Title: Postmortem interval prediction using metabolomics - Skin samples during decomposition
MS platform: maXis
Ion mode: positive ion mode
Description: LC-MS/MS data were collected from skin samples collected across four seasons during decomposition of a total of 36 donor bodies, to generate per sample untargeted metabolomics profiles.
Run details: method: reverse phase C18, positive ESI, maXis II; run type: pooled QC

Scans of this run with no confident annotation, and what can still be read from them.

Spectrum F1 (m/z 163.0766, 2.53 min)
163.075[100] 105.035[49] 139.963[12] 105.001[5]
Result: Tentative composition C10H11O2+. A better scan would help confirm this.

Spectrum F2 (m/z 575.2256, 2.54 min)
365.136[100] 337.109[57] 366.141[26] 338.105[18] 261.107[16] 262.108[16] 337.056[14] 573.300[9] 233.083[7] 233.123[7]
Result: C31H36NaO9+; most likely C31H36O9 as [M+Na]+. No structure assigned.
Peak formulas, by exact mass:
- 233.083 C13H13O4+
- 337.109 C20H17O5+

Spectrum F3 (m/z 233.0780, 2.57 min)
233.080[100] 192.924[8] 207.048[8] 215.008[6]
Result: Tentative composition C11H14NaO4+. Another ion of the same compound would help confirm this.

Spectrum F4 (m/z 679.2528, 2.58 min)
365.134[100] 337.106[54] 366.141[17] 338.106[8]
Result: Tentative formulas, best first: C40H39O10+ 0.28. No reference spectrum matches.

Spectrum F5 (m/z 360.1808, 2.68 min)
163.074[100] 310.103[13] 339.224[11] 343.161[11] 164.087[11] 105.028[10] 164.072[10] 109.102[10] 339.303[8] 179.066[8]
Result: [M+NH4]+ of C20H22O5; a weak lead is Di(propylene glycol) dibenzoate, CC(COCC(C)OC(=O)c1ccccc1)OC(=O)c1ccccc1 or something close to it. A better scan would help confirm this.
Candidates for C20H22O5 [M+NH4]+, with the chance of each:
- Di(propylene glycol) dibenzoate, CC(COCC(C)OC(=O)c1ccccc1)OC(=O)c1ccccc1 0.26
- 2-(2-benzoyloxypropoxy)propyl benzoate, CC(COC(=O)c1ccccc1)OCC(C)OC(=O)c1ccccc1 0.09
- 2-(1-benzoyloxypropan-2-yloxy)propyl benzoate, CC(COC(=O)c1ccccc1)OC(C)COC(=O)c1ccccc1 0.08
- 3-(3-benzoyloxypropoxy)propyl benzoate, O=C(OCCCOCCCOC(=O)c1ccccc1)c1ccccc1 0.06
- not listed 0.51
Peak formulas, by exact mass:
- 109.102 C8H13+
- 163.074 C10H11O2+
- 164.072 C9H10NO2+

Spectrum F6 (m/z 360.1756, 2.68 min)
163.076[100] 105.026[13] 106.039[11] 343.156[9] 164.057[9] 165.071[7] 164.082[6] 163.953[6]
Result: [M+NH4]+ of C20H22O5; probably Di(propylene glycol) dibenzoate, CC(COCC(C)OC(=O)c1ccccc1)OC(=O)c1ccccc1 or a near isomer. Class: Benzene and substituted derivatives.
Candidates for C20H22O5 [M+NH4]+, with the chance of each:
- Di(propylene glycol) dibenzoate, CC(COCC(C)OC(=O)c1ccccc1)OC(=O)c1ccccc1 0.49
- 2-(2-benzoyloxypropoxy)propyl benzoate, CC(COC(=O)c1ccccc1)OCC(C)OC(=O)c1ccccc1 0.19
- 2-(1-benzoyloxypropan-2-yloxy)propyl benzoate, CC(COC(=O)c1ccccc1)OC(C)COC(=O)c1ccccc1 0.09
- 3-(3-benzoyloxypropoxy)propyl benzoate, O=C(OCCCOCCCOC(=O)c1ccccc1)c1ccccc1 0.06
- not listed 0.17
Peak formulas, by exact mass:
- 163.076 C10H11O2+
- 164.057 C5H10NO5+
- 165.071 C13H9+
- 343.156 C20H23O5+ loss of NH3

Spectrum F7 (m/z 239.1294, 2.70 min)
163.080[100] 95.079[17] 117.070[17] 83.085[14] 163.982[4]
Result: Composition C13H19O4+; not identified further. A better scan would help confirm this. Much of the strong signal is not assigned to this ion.

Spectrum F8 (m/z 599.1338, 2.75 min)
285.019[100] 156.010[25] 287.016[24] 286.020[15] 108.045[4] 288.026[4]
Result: Tentative formulas, best first: C25H31N2O11S2+ 0.10. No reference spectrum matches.
